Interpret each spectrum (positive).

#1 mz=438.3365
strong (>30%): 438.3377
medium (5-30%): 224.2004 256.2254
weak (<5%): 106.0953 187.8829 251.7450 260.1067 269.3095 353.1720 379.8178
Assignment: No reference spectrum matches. Ranked ion formulas (unconfirmed): C29H44NO2+ 0.54. If C29H44NO2+: peaks explained: 256.2254 C15H30NO2+, 224.2004 C14H26NO+. Observed at 11.5 min.

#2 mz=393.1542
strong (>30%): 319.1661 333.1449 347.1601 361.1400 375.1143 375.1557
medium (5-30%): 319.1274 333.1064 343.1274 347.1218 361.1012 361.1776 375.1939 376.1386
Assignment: Tentative composition C20H25O8+. This scan alone may not settle the call. Observed at 3.7 min.

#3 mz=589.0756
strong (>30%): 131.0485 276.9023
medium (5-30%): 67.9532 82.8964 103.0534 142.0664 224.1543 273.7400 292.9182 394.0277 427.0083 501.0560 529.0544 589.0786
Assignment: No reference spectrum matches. Formula: undetermined. Precursor loses C2H4O2 to 529.0544. Low-mass fragments fit 103.0534 C8H7+. Observed at 11.1 min.

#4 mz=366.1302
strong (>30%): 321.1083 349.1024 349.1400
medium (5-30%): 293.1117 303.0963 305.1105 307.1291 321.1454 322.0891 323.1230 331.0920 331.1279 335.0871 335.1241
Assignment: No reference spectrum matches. Formula: undetermined. Precursor loses NH3 to 349.1024, H2O + NH3 to 331.0920, HNCO to 323.1230, CH3NO to 321.1083. Observed at 0.9 min.

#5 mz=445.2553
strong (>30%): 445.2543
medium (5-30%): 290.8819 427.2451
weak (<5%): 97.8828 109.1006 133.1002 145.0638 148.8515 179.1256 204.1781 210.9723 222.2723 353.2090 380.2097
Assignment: Tentative composition C24H38NaO6+. Observed at 9.9 min.

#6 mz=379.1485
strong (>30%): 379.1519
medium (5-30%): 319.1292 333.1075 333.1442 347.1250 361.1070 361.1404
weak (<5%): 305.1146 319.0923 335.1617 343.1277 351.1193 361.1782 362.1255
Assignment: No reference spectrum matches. Formula: undetermined. Observed at 2.1 min.

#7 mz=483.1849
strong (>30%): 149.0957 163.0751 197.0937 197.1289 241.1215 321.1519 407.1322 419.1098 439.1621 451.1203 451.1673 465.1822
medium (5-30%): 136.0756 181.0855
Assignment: Tentative composition C23H31O11+. Another ion of the same compound would help confirm this. Observed at 5.2 min.

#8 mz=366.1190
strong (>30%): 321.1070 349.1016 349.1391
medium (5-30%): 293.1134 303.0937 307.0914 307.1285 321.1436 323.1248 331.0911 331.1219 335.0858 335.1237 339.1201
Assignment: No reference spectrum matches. Formula: undetermined. Observed at 1.4 min.

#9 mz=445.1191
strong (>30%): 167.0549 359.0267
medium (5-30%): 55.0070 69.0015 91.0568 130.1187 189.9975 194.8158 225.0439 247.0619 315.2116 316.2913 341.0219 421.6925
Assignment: Tentative composition C20H26KN2O5S+. Some main peaks are unassigned, so the spectrum may be mixed. Observed at 16.0 min.

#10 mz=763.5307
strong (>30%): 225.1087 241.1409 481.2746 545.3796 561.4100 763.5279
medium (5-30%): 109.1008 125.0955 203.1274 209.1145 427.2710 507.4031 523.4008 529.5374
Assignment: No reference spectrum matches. Formula: undetermined. Low-mass fragments fit 125.0955 C8H13O+, 109.1008 C8H13+. Observed at 13.4 min.

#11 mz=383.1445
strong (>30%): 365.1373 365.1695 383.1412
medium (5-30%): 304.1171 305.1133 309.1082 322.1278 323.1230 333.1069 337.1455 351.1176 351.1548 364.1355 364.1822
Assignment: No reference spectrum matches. Formula: undetermined. Precursor loses CH4O to 351.1176, C2H4O2 to 323.1230. Observed at 3.0 min.

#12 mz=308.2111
strong (>30%): 308.2110 [precursor]
medium (5-30%): 224.1174 [C14H14N3+ (C6H12 lost)]
weak (<5%): 225.1208
Assignment: Likely formula C20H25N3 ([M+H]+, ion C20H26N3+). Observed at 6.9 min.

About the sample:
Source given for the study: environmental samples
Acquired on: Q Exactive
Run details: setting: Station M, Pacific, deep water (>500 m); material: deep seawater dissolved organic matter
Project: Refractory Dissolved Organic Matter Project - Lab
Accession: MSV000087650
